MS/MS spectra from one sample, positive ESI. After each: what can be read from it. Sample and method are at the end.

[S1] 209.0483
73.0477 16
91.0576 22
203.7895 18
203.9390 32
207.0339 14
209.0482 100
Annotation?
Likely siloxane background ion. This scan alone may not settle the call. Retention time: 16.0 min.

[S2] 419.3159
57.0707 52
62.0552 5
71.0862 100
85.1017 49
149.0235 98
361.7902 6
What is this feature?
Low-mass fragments fit 149.0235 C8H5O3+, 85.1017 C6H13+, 71.0862 C5H11+. Retention time: 16.0 min.

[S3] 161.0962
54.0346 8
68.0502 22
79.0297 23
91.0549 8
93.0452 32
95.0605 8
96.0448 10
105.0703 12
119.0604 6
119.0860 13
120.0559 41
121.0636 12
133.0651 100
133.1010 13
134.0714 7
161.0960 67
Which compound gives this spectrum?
Ion formula probably C11H13O+. Retention time: 16.0 min.
Fragment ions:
  91.0549: C7H7+ loss of C4H6O
  105.0703: C8H9+ loss of C3H4O
  119.0860: C9H11+ loss of C2H2O
  133.0651: C9H9O+ loss of C2H4
  133.1010: C10H13+ loss of CO
  161.0960: precursor

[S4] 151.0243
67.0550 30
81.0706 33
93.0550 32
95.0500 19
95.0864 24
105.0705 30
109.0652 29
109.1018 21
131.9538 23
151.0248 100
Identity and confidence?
Likely inorganic or metal-containing ion. This scan alone may not settle the call. Retention time: 16.0 min.

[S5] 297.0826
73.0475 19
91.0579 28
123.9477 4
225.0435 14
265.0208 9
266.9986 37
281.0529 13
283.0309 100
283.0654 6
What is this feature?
Probably not a sample metabolite as such: iron adduct ion, FeC10H25O4S+. Retention time: 16.0 min.

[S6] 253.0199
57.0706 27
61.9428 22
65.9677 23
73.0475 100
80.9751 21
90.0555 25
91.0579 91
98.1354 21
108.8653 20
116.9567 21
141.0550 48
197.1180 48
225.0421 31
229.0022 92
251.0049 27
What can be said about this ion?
Probably not a sample metabolite as such: iron adduct ion, FeC7H17O4S+. Retention time: 16.0 min.

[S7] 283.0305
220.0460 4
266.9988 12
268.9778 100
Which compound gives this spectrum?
Likely inorganic or metal-containing ion. Retention time: 16.0 min.

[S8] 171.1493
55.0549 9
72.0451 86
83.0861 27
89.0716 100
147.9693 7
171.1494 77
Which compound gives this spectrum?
Likely formula C9H18N2O ([M+H]+, ion C9H19N2O+). Retention time: 16.1 min.
Structure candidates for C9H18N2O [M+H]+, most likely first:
  3-Cyclohexyl-1,1-dimethylurea, CN(C)C(=O)NC1CCCCC1: 14%
  not listed: 86%
Fragment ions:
  55.0549: C4H7+
  72.0451: C3H6NO+ loss of C6H13N
  83.0861: C6H11+ loss of C3H8N2O
  89.0716: C3H9N2O+ loss of C6H10
  171.1494: precursor

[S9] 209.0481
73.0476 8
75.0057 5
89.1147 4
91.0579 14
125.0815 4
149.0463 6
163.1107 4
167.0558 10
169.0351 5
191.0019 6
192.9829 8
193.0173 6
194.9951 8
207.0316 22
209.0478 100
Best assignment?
Likely siloxane background ion. Retention time: 16.1 min.

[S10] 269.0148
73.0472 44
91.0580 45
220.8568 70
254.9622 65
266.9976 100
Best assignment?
Likely siloxane background ion. This scan alone may not settle the call. Retention time: 16.1 min.

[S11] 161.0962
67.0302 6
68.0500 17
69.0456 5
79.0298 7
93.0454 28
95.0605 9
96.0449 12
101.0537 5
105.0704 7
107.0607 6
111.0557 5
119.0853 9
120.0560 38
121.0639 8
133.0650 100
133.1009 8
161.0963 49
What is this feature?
Ion formula probably C11H13O+. Retention time: 16.1 min.
Fragment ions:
  105.0704: C8H9+ loss of C3H4O
  119.0853: C9H11+ loss of C2H2O
  133.0650: C9H9O+ loss of C2H4
  133.1009: C10H13+ loss of CO
  161.0963: precursor

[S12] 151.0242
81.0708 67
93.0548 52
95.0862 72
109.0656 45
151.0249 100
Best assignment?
Likely inorganic or metal-containing ion. This scan alone may not settle the call. Retention time: 16.1 min.

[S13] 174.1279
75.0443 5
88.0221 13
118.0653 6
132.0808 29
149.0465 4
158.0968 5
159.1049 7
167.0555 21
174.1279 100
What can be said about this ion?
[M+H]+ of C12H15N, probably 2,2,4-Trimethyl-1,2-dihydroquinoline, CC1=CC(C)(C)Nc2ccccc21. Retention time: 16.1 min.
Structure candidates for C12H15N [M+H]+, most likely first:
  2,2,4-Trimethyl-1,2-dihydroquinoline, CC1=CC(C)(C)Nc2ccccc21: 82%
  not listed: 18%
Fragment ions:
  118.0653: C8H8N+ loss of C4H8
  132.0808: C9H10N+ loss of C3H6
  158.0968: C11H12N+ loss of CH4
  159.1049: C11H13N+•
  174.1279: precursor

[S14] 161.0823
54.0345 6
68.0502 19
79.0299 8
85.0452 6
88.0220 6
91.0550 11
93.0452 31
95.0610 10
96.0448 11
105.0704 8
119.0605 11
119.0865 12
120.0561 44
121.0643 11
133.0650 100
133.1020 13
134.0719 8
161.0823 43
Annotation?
Composition C8H9N4+; not identified further. Retention time: 16.1 min.

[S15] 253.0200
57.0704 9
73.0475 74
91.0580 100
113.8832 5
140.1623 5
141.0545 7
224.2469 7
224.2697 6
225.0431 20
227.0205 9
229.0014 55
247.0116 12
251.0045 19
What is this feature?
Probably not a sample metabolite as such: iron adduct ion, FeC7H17O4S+. Retention time: 16.1 min.

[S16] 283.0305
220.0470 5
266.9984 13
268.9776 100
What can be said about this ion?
Likely inorganic or metal-containing ion. Retention time: 16.1 min.

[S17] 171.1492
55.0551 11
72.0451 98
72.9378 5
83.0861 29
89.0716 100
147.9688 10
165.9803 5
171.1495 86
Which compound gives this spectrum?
Likely formula C9H18N2O ([M+H]+, ion C9H19N2O+). Retention time: 16.1 min.
Structure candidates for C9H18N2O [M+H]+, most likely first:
  3-Cyclohexyl-1,1-dimethylurea, CN(C)C(=O)NC1CCCCC1: 14%
  not listed: 86%
Fragment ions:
  55.0551: C4H7+
  72.0451: C3H6NO+ loss of C6H13N
  83.0861: C6H11+ loss of C3H8N2O
  89.0716: C3H9N2O+ loss of C6H10
  171.1495: precursor

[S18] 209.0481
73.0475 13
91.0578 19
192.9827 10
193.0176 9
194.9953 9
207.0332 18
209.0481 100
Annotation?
Likely siloxane background ion. Retention time: 16.1 min.

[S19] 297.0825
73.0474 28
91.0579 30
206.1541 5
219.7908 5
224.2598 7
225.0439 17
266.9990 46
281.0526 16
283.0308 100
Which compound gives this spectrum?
Probably not a sample metabolite as such: iron adduct ion, FeC10H25O4S+. Retention time: 16.2 min.

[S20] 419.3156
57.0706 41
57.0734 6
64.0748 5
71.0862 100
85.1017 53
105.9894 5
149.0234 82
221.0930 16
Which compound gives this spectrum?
Low-mass fragments fit 85.1017 C6H13+, 71.0862 C5H11+. Retention time: 16.2 min.

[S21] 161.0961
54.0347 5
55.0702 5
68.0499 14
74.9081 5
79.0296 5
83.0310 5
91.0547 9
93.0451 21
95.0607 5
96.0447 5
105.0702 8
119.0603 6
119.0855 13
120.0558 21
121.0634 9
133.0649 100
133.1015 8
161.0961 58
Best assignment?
Ion formula probably C11H13O+. Retention time: 16.2 min.
Fragment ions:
  91.0547: C7H7+ loss of C4H6O
  105.0702: C8H9+ loss of C3H4O
  119.0855: C9H11+ loss of C2H2O
  133.0649: C9H9O+ loss of C2H4
  133.1015: C10H13+ loss of CO
  161.0961: precursor

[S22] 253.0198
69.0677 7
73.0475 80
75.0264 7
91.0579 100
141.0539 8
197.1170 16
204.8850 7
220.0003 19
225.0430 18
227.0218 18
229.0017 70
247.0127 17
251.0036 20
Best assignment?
Probably not a sample metabolite as such: iron adduct ion, FeC7H17O4S+. Retention time: 16.2 min.

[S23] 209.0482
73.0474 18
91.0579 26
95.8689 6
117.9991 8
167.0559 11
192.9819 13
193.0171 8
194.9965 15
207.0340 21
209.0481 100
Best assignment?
Likely siloxane background ion. Retention time: 16.2 min.

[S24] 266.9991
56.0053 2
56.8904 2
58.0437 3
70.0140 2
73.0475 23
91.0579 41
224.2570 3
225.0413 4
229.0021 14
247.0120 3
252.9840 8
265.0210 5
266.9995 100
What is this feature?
Likely metal adduct ion. Retention time: 16.3 min.

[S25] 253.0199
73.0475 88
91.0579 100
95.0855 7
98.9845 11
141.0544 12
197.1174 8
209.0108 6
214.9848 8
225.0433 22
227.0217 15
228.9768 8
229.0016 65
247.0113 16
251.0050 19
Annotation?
Probably not a sample metabolite as such: iron adduct ion, FeC7H17O4S+. Retention time: 16.3 min.

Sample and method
Acquired on: Q Exactive HF
Method: native setup
Run type: pooled QC
Dataset: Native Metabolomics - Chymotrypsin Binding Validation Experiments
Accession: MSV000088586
